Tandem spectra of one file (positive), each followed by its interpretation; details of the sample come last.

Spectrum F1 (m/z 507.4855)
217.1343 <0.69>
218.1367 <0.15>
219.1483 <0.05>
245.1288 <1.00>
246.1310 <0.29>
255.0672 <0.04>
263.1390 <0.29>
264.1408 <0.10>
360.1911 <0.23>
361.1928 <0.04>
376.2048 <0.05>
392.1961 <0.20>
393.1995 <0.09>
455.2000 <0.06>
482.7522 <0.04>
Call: Ranked ion formulas (unconfirmed): C32H63N2O2+ 0.21. It comes off at 344 s.

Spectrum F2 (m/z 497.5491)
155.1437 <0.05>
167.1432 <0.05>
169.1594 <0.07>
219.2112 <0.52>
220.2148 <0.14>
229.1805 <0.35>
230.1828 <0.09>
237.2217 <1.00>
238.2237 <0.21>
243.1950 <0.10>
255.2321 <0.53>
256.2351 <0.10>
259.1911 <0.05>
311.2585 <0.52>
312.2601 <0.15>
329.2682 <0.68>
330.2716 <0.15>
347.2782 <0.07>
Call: Small ions: 169.1594 C11H21O+, 155.1437 C10H19O+. It comes off at 384 s.

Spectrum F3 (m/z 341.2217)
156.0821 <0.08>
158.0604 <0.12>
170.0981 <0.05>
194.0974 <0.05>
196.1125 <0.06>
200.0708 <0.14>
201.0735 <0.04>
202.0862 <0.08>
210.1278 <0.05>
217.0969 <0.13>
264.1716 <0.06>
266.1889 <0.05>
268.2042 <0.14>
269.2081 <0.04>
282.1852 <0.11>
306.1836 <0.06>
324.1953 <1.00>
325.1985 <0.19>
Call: Probably not a sample metabolite as such: calcium adduct ion, CaC17H35NO3+. It comes off at 576 s.

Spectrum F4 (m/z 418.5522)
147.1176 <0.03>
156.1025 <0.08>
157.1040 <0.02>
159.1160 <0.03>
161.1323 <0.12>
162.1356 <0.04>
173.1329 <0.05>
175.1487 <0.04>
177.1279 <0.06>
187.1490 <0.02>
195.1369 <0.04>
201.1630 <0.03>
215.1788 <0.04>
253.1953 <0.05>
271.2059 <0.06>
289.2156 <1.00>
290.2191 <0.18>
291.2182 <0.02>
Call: Small ions: 173.1329 C13H17+, 161.1323 C12H17+, 156.1025 C8H14NO2+. It comes off at 764 s.

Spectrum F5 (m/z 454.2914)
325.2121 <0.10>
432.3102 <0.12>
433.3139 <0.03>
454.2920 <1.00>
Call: Ion formula probably C26H41NNaO4+. It comes off at 816 s.

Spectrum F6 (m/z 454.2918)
325.2129 <0.24> C20H30NaO2+
326.2218 <0.05>
348.2121 <0.05> C18H31NNaO4+
454.2914 <1.00> precursor
Call: [M+Na]+ of C26H41NO4, probably Pellasoren A, CCC=C(OC)C(=O)NC(C)C=C(C)C=C(C)C=CCC(C)C1OC(=O)C(C)CC1C. Likely class: Lactones. It comes off at 818 s.
Chance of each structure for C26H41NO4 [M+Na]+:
  Pellasoren A, CCC=C(OC)C(=O)NC(C)C=C(C)C=C(C)C=CCC(C)C1OC(=O)C(C)CC1C, p=81%
  other, p=19%

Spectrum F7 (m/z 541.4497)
336.2559 <0.03> C23H32N2+•
337.2622 <0.07> C23H33N2+
338.2654 <0.03>
349.2626 <0.04> C24H33N2+
541.4500 <1.00> precursor
Call: Ion formula probably C38H57N2+. It comes off at 948 s.
Chance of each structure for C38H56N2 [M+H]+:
  Sandacrabin A, CC(C)=CCCC(C)=CCCC(C)=CCn1c(C=C(C)CCC=C(C)CCC=C(C)C)nc2cc(C)c(C)cc21, p=48%
  other, p=52%

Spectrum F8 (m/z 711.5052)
207.2117 <0.13> C15H27+
255.2688 <0.06> C17H35O+
282.2775 <0.07> C18H36NO+
285.2568 <0.18> C21H33+
286.2630 <0.06>
300.2687 <0.06> C21H34N+
302.2804 <0.10>
328.2587 <0.06>
346.2745 <0.25> C22H36NO2+
534.4646 <0.20>
552.4755 <0.43>
553.4796 <0.12>
570.4866 <1.00> C37H64NO3+
571.4902 <0.33>
572.4940 <0.18>
586.5153 <0.12>
588.5341 <0.14> C38H70NO3+
693.5015 <0.08> C39H70N2O6P+
Call: Tentatively the lipid PE-Cer 37:5;O3 (C39H71N2O7P, [M+H]+). It comes off at 1139 s.

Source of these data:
Source: Sorangium cellulosum
MS platform: maXis 4G
Sample: extract: culture extract; strain: So ce38; method: SPL-MS2; medium: A medium
Dataset: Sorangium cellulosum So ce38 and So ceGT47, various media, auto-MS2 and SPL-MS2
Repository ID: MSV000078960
